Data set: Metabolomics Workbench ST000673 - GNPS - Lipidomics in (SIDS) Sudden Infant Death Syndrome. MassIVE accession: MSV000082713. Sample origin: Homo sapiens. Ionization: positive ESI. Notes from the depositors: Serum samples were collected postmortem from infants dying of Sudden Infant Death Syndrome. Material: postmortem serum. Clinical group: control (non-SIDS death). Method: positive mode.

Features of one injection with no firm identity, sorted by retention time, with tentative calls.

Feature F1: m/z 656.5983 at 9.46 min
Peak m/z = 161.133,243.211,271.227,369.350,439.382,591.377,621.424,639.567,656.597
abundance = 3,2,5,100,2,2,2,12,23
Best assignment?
Ion C43H78NO3+, likely [M+NH4]+ of C43H74O3; structure open. Class: Steroids and steroid derivatives.

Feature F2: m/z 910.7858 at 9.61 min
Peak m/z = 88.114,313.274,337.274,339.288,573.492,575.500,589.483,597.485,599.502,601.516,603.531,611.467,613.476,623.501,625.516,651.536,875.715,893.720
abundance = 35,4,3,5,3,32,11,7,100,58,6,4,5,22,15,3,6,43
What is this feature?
Ion formula probably C58H104NO6+. Class: Glycerolipids.

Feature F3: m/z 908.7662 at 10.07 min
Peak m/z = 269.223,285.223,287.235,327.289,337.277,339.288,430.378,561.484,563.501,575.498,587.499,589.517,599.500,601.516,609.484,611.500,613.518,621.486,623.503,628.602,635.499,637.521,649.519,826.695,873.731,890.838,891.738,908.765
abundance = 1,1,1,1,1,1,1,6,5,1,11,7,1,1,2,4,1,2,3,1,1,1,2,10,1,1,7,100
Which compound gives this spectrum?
The ion is C58H102NO6+. Class: Glycerolipids.

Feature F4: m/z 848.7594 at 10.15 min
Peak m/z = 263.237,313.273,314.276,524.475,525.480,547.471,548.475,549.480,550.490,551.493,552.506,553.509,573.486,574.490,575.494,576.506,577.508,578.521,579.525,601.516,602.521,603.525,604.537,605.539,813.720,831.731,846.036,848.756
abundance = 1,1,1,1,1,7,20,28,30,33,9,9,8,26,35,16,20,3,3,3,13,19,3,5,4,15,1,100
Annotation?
The ion is C53H100NO6+. What was isolated is the M+2 isotope of that ion.

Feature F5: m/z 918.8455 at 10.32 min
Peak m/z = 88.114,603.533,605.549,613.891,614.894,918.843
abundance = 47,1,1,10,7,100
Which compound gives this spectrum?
Ion formula probably C58H112NO6+.

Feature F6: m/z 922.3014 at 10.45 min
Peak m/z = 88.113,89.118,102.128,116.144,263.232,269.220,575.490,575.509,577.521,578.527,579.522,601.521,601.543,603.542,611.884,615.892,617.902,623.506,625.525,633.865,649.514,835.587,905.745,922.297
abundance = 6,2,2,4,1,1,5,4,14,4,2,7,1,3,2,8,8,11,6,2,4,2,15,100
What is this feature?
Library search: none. No confident formula. Small ions: 116.144 C7H18N+, 102.128 C6H16N+.

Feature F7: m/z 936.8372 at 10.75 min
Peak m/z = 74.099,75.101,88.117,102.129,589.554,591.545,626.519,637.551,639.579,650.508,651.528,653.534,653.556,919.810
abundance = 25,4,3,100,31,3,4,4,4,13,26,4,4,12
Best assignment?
Ion formula probably C61H110NO5+. Another ion of the same compound would help confirm this.

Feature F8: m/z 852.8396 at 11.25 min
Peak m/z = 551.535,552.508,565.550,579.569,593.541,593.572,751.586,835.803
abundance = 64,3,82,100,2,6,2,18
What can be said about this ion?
Ion C54H110NO5+, likely [M+NH4]+ of C54H106O5; structure open.

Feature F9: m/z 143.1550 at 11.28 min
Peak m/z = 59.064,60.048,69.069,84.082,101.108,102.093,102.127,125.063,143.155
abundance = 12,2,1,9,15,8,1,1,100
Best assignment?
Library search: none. No confident formula. Mass differences fit C3H6 to 101.108, C3H9N to 84.082.

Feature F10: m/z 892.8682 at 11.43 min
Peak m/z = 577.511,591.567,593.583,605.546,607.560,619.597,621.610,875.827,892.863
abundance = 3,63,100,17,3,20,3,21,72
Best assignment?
The ion is C57H114NO5+. A better scan would help confirm this.

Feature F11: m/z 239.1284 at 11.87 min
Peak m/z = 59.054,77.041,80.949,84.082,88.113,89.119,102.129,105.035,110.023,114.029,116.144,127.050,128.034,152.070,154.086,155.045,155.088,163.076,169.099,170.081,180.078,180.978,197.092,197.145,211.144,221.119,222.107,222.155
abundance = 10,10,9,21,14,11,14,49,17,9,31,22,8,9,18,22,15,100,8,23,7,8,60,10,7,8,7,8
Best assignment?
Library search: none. No confident formula.

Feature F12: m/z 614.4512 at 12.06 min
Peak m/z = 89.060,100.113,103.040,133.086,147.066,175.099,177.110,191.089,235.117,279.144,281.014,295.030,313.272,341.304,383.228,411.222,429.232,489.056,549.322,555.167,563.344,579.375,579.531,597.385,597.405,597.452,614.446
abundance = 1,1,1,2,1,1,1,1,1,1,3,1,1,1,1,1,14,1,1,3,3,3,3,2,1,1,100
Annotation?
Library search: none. No confident formula. Small ions: 133.086 C6H13O3+, 100.113 C6H14N+.

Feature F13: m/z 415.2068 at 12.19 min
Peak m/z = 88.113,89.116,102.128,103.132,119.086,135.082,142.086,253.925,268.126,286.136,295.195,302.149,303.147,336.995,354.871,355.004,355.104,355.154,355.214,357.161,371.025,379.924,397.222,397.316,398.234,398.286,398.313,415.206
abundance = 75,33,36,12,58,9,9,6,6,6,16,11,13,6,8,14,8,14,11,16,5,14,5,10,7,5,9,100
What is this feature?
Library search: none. No confident formula. Small ions: 142.086 C7H12NO2+, 102.128 C6H16N+, 88.113 C5H14N+.

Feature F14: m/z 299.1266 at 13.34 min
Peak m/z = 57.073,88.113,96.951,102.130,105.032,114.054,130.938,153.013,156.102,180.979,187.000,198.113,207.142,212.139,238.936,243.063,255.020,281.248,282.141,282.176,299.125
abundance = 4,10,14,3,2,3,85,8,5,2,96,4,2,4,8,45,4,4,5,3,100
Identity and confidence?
Ion formula probably C12H28O2PS2+. A better scan would help confirm this.

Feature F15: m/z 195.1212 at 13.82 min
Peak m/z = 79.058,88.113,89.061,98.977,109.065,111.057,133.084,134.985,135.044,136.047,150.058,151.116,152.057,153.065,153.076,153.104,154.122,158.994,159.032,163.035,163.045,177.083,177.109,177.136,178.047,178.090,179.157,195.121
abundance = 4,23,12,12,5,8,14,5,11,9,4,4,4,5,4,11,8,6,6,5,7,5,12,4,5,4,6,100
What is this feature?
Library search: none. No confident formula. Mass differences fit C3H6 to 153.076. Small ions: 88.113 C5H14N+.
